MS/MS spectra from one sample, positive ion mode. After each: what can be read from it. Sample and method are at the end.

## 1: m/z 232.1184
215.0824 / 100; 187.0876 / 49; 130.0505 / 48 [C5H8NO3+ (loss of C5H10O2)]; 57.0708 / 43 [C4H9+ (loss of C6H9NO5)]; 81.0344 / 41 [C5H5O+ (loss of C5H13NO4)]; 102.0557 / 40 [C4H8NO2+ (loss of C6H10O3)]; 148.0612 / 38 [C5H10NO4+ (loss of C5H8O)]; 120.0660 / 36 [C4H10NO3+ (loss of C6H8O2)]; 113.0602 / 34 [C6H9O2+ (loss of C4H9NO3)]; 84.0452 / 25 [C4H6NO+ (loss of C6H12O4)]; 173.0719 / 24; 174.1281 / 23; 126.0552 / 21 [C6H8NO2+ (loss of C4H10O3)]; 185.0718 / 20; 138.0555 / 19 [C7H8NO2+ (loss of C3H10O3)]; 119.0611 / 15; 188.0714 / 14; 95.0499 / 13 [C6H7O+ (loss of C4H11NO4)]; 232.1184 / 13 [precursor]; 107.0504 / 12 [C7H7O+ (loss of C3H11NO4)]; 214.1442 / 12; 108.0453 / 12 [C6H6NO+ (loss of C4H12O4)]; 205.0978 / 7; 110.0606 / 7 [C6H8NO+ (loss of C4H10O4)]; 175.0876 / 7; 216.0665 / 7; 197.0704 / 6; 67.0552 / 6 [C5H7+ (loss of C5H11NO5)]; 191.0826 / 6; 190.0872 / 6; 91.0549 / 5 [C7H7+ (loss of C3H11NO5)]; 161.0715 / 5; 80.0502 / 5 [C5H6N+ (loss of C5H12O5)]; 159.0933 / 5; 137.0603 / 5 [C8H9O2+ (loss of C2H9NO3)]; 218.0692 / 5
Assignment: Ion C10H18NO5+, likely [M+H]+ of C10H17NO5; structure open. Likely class: Carboxylic acids and derivatives. Observed at 273 s.
Chance of each structure for C10H17NO5 [M+H]+: 0.14 CC(C)CC(=O)NC(CCC(=O)O)C(=O)O; 0.05 2-(2-methylbutanoylamino)pentanedioic acid, CCC(C)C(=O)NC(CCC(=O)O)C(=O)O; 0.81 not listed

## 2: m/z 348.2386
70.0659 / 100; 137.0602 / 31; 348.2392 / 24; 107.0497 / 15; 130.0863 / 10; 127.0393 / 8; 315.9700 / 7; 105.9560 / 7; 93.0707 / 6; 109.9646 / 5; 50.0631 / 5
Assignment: Formula candidates: C17H34NO6+ 0.79. If C17H34NO6+: assigned ions: 137.0602 C8H9O2+, 130.0863 C6H12NO2+, 127.0393 C6H7O3+, 107.0497 C7H7O+, 93.0707 C7H9+, 70.0659 C4H8N+. Observed at 279 s.

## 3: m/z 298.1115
107.0497 / 100 [C7H7O+ (loss of C7H13NO3S)]; 192.0694 / 43 [C7H14NO3S+ (loss of C7H6O)]; 130.9391 / 23; 174.0585 / 21 [C7H12NO2S+ (loss of C7H8O2)]; 88.0764 / 17 [C4H10NO+]; 187.0013 / 17; 128.0537 / 13 [C6H10NS+ (loss of C8H10O4)]; 298.1095 / 12 [precursor]; 102.0378 / 11 [C4H8NS+ (loss of C10H12O4)]; 146.0638 / 9 [C6H12NOS+ (loss of C8H8O3)]; 108.0529 / 8; 136.0480 / 6; 135.0446 / 4 [C8H7O2+ (loss of C6H13NO2S)]
Assignment: Best ion formula, uncertain: C14H20NO4S+. Observed at 280 s.

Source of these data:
Source: Cyrtopodium glutiniferum
Mass spectrometer: Q Exactive Plus
Preparation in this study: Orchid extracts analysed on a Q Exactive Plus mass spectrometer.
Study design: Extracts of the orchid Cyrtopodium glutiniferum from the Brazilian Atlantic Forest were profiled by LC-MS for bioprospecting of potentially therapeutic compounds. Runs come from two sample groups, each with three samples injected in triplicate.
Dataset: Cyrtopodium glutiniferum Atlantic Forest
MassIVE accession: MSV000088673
